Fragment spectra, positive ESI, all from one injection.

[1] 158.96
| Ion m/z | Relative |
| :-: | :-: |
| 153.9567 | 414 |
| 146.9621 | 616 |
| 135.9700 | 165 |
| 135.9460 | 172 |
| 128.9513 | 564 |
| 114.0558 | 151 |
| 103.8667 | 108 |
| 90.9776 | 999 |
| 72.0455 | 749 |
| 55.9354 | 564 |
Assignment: Reads as inorganic or metal-containing ion. (p = 0.80). Eluted at 10.8 min. CE 30.

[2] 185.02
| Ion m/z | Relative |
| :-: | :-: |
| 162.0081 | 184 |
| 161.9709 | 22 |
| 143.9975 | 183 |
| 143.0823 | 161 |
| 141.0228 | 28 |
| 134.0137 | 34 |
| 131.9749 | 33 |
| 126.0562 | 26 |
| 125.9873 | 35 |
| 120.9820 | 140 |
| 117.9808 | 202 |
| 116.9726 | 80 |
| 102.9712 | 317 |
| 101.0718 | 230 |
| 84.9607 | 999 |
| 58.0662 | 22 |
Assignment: No confident formula. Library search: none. Eluted at 10.9 min. CE 30.

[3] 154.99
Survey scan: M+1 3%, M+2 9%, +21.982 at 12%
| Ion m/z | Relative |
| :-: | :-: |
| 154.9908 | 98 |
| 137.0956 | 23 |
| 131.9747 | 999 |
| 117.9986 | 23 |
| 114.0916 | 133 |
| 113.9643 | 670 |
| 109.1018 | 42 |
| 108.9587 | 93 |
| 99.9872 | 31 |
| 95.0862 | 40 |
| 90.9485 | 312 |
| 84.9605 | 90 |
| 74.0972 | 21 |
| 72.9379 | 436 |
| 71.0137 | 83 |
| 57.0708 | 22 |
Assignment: Reads as inorganic or metal-containing ion. (p = 0.80). Eluted at 10.9 min. CE 30.

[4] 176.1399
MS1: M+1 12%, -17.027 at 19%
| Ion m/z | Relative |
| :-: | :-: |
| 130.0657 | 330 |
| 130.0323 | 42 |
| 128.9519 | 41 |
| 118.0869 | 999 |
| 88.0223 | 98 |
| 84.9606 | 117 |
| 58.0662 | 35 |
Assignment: Low-mass fragments fit 118.0869 C5H12NO2+. No confident formula. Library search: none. Eluted at 10.8 min. CE 30.

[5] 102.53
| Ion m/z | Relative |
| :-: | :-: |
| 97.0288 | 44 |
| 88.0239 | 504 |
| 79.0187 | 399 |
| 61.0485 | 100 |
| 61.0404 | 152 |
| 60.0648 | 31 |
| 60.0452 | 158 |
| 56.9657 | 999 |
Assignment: No confident formula. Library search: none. The spectrum may be mixed. Eluted at 10.9 min. CE 30.

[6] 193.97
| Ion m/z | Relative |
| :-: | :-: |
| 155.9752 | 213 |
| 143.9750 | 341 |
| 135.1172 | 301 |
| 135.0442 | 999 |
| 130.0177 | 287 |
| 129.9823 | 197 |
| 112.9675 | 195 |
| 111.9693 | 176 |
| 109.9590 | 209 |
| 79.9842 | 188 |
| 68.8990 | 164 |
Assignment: Reads as inorganic or metal-containing ion. (p = 0.65). Eluted at 10.8 min. CE 30.

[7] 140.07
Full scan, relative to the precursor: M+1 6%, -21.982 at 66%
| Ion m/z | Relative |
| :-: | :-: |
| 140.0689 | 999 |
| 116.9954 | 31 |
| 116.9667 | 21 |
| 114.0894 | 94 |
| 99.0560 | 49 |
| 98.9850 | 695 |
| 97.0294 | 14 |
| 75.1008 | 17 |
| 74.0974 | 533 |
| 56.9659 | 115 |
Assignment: Low-mass fragments fit 99.0560 C4H7N2O+. No confident formula. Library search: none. Eluted at 10.9 min. CE 30.

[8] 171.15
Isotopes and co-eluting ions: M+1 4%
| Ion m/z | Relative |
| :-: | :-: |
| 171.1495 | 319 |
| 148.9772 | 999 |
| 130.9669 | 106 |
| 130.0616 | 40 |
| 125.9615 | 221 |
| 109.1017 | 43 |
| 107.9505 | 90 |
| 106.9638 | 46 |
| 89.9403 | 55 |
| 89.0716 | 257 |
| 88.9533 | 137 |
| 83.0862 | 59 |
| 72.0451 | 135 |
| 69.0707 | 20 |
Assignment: Low-mass fragments fit 89.0716 C3H9N2O+, 83.0862 C6H11+, 72.0451 C3H6NO+. No confident formula. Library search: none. Eluted at 10.9 min. CE 30.

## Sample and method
Species: Zea mays
Mass spectrometer: Thermo Q Exactive Orbitrap
Study design: Maize plants were grown under different temperature regimes (normal, hot day, hot day and hot night). Developing kernels were sampled at several days after pollination.
Method: positive mode
Material: Maize kernel
Treatment: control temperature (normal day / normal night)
Time: 16 days after pollination
Run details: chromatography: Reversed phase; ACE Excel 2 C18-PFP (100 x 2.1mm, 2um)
Data set: 2014 Biotron Experiment Metabolites
Accession: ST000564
